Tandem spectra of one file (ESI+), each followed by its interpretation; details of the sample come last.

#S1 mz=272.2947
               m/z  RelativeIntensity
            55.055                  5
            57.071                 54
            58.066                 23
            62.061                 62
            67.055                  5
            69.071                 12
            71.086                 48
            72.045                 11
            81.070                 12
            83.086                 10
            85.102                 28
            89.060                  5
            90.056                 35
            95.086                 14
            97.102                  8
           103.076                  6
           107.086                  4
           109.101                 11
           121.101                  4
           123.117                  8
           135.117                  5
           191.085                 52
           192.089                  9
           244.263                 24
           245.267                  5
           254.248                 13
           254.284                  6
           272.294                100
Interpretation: Small ions: 85.102 C6H13+, 72.045 C3H6NO+, 71.086 C5H11+, 69.071 C5H9+, 67.055 C5H7+, 62.061 C2H8NO+, 58.066 C3H8N+, 57.071 C4H9+, 55.055 C4H7+. It comes off at 1690 s.

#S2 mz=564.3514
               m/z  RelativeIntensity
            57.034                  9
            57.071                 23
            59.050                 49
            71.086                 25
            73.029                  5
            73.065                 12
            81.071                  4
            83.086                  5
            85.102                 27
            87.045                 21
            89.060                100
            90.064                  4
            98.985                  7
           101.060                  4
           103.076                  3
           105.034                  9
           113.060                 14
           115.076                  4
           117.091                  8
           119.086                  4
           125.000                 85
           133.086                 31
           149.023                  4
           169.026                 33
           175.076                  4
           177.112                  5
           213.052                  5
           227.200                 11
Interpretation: Small ions: 117.091 C6H13O2+, 113.060 C6H9O2+, 89.060 C4H9O2+, 87.045 C4H7O2+, 85.102 C6H13+, 73.065 C4H9O+, 73.029 C3H5O2+, 71.086 C5H11+, 59.050 C3H7O+, 57.071 C4H9+, 57.034 C3H5O+. It comes off at 1690 s.

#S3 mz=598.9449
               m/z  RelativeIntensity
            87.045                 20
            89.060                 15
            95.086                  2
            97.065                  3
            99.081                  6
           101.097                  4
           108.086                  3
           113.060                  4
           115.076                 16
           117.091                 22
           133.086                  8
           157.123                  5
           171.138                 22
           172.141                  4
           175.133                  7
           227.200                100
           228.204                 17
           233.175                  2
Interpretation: Small ions: 117.091 C6H13O2+, 115.076 C6H11O2+, 99.081 C6H11O+, 89.060 C4H9O2+, 87.045 C4H7O2+. It comes off at 1691 s.

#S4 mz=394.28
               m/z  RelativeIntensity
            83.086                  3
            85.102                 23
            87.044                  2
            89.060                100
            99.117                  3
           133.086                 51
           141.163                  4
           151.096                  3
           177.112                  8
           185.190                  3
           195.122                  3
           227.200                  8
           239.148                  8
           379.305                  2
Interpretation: Small ions: 89.060 C4H9O2+, 85.102 C6H13+. It comes off at 1691 s.

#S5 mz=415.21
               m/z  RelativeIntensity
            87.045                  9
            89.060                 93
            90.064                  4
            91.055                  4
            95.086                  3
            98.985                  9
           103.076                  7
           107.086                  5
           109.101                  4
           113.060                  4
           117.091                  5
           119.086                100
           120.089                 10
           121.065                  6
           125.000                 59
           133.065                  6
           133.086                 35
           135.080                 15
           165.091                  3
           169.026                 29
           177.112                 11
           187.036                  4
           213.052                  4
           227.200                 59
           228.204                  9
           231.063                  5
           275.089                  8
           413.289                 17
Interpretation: Small ions: 121.065 C8H9O+, 119.086 C9H11+, 107.086 C8H11+, 103.076 C5H11O2+, 89.060 C4H9O2+, 87.045 C4H7O2+. It comes off at 1691 s.

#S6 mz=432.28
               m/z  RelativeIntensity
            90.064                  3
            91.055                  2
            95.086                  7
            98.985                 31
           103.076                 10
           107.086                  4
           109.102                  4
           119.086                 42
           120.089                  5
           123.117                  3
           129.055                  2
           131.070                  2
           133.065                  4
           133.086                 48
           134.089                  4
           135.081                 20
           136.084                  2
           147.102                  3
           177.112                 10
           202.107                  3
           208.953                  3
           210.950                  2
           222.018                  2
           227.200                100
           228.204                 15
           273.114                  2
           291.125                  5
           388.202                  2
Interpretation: Small ions: 119.086 C9H11+, 103.076 C5H11O2+, 95.086 C7H11+. It comes off at 1692 s.

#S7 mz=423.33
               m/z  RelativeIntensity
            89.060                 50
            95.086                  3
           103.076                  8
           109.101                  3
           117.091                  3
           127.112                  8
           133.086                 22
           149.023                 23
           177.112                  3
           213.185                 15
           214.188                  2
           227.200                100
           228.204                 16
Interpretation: Small ions: 103.076 C5H11O2+, 89.060 C4H9O2+. It comes off at 1692 s.

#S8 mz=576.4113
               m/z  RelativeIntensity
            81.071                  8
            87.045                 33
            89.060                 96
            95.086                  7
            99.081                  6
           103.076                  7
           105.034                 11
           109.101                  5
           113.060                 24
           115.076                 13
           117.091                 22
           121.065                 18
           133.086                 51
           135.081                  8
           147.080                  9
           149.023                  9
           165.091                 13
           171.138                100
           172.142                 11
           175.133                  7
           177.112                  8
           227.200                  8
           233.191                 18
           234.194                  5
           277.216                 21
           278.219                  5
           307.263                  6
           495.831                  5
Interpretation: Small ions: 121.065 C8H9O+, 117.091 C6H13O2+, 115.076 C6H11O2+, 113.060 C6H9O2+, 109.101 C8H13+, 103.076 C5H11O2+, 99.081 C6H11O+, 95.086 C7H11+, 89.060 C4H9O2+, 87.045 C4H7O2+, 81.071 C6H9+. It comes off at 1693 s.

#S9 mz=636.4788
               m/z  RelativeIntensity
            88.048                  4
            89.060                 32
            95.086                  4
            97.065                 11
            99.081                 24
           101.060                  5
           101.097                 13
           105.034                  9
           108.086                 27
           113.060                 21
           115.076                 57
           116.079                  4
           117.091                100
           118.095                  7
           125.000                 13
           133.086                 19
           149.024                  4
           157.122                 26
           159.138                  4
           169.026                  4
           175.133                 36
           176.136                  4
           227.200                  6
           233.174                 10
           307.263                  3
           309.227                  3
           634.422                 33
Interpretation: Small ions: 117.091 C6H13O2+, 115.076 C6H11O2+, 113.060 C6H9O2+, 101.097 C6H13O+, 101.060 C5H9O2+, 99.081 C6H11O+, 97.065 C6H9O+, 89.060 C4H9O2+. It comes off at 1693 s.

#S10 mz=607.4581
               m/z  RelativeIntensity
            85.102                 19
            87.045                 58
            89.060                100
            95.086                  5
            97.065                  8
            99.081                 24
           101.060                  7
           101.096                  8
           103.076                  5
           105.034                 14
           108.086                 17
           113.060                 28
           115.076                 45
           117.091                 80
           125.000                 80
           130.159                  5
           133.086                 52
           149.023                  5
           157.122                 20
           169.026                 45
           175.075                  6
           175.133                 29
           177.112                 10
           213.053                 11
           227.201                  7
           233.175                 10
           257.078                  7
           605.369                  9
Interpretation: Small ions: 117.091 C6H13O2+, 115.076 C6H11O2+, 113.060 C6H9O2+, 103.076 C5H11O2+, 101.096 C6H13O+, 101.060 C5H9O2+, 99.081 C6H11O+, 97.065 C6H9O+, 89.060 C4H9O2+, 87.045 C4H7O2+, 85.102 C6H13+. It comes off at 1693 s.

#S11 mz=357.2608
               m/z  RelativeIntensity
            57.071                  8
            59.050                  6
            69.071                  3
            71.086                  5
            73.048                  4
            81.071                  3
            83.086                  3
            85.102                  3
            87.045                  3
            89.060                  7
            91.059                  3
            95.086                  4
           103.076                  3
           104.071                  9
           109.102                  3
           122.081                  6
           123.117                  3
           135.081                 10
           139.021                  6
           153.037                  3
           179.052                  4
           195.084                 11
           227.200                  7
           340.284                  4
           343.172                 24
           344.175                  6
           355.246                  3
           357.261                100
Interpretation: Small ions: 123.117 C9H15+, 122.081 C4H12NO3+, 109.102 C8H13+, 104.071 C4H10NO2+, 103.076 C5H11O2+, 95.086 C7H11+, 89.060 C4H9O2+, 87.045 C4H7O2+, 85.102 C6H13+, 83.086 C6H11+, 81.071 C6H9+, 71.086 C5H11+, 69.071 C5H9+, 59.050 C3H7O+, 57.071 C4H9+. It comes off at 1693 s.

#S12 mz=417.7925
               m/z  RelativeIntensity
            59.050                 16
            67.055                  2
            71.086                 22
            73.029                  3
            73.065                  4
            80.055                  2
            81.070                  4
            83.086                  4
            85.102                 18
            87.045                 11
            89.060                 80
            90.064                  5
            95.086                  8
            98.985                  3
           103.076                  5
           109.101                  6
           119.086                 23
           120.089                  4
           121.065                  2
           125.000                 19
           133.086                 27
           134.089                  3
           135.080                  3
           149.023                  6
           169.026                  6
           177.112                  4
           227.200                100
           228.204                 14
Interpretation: Small ions: 119.086 C9H11+, 109.101 C8H13+, 103.076 C5H11O2+, 95.086 C7H11+, 89.060 C4H9O2+, 87.045 C4H7O2+, 85.102 C6H13+, 71.086 C5H11+, 59.050 C3H7O+. It comes off at 1694 s.

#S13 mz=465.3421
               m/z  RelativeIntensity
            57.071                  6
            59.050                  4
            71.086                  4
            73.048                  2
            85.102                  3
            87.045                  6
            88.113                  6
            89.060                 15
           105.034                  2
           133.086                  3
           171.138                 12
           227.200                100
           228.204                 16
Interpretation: Small ions: 89.060 C4H9O2+, 88.113 C5H14N+, 87.045 C4H7O2+, 57.071 C4H9+. It comes off at 1694 s.

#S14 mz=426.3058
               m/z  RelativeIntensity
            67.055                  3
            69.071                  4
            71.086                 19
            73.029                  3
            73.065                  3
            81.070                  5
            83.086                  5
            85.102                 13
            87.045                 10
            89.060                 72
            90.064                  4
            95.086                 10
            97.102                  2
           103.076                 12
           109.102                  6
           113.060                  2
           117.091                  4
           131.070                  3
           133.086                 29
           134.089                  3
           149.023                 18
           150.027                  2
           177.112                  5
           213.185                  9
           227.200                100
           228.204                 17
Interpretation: Small ions: 109.102 C8H13+, 103.076 C5H11O2+, 95.086 C7H11+, 89.060 C4H9O2+, 87.045 C4H7O2+, 85.102 C6H13+, 81.070 C6H9+, 71.086 C5H11+. It comes off at 1695 s.

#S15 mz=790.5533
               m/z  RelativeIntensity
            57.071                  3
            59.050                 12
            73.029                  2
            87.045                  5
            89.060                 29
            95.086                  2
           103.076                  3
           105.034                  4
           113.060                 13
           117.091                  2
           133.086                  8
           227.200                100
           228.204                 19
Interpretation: Small ions: 113.060 C6H9O2+, 89.060 C4H9O2+, 87.045 C4H7O2+, 59.050 C3H7O+. It comes off at 1696 s.

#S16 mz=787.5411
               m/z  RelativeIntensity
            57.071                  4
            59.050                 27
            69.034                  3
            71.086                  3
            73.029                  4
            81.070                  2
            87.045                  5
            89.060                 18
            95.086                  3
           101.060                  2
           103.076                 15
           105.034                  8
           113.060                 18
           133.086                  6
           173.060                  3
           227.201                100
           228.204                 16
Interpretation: Small ions: 113.060 C6H9O2+, 103.076 C5H11O2+, 89.060 C4H9O2+, 87.045 C4H7O2+, 59.050 C3H7O+. It comes off at 1696 s.

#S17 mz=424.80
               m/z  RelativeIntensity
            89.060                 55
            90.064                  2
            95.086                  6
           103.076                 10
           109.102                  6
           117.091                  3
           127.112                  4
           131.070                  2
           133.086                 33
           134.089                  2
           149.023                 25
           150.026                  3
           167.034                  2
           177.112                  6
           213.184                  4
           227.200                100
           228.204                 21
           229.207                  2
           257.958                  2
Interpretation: Small ions: 109.102 C8H13+, 103.076 C5H11O2+, 95.086 C7H11+, 89.060 C4H9O2+. It comes off at 1698 s.

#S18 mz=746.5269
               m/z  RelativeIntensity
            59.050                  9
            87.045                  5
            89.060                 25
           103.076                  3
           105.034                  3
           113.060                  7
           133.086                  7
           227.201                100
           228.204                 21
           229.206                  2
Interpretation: Small ions: 113.060 C6H9O2+, 89.060 C4H9O2+, 59.050 C3H7O+. It comes off at 1698 s.

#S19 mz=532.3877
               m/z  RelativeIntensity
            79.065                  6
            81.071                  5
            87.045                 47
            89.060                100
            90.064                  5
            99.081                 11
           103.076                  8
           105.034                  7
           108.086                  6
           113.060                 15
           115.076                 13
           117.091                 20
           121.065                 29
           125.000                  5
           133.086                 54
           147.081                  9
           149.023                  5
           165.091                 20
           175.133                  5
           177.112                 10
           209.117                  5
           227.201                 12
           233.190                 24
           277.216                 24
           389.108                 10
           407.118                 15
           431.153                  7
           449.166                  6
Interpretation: Small ions: 121.065 C8H9O+, 117.091 C6H13O2+, 115.076 C6H11O2+, 113.060 C6H9O2+, 103.076 C5H11O2+, 99.081 C6H11O+, 89.060 C4H9O2+, 87.045 C4H7O2+. It comes off at 1699 s.

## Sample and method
Species: Theonella swinhoei
Mass spectrometer: Q Exactive
Preparation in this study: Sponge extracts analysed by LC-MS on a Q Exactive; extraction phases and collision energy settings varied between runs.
Project: Theonella swinhoei (white chemotype)
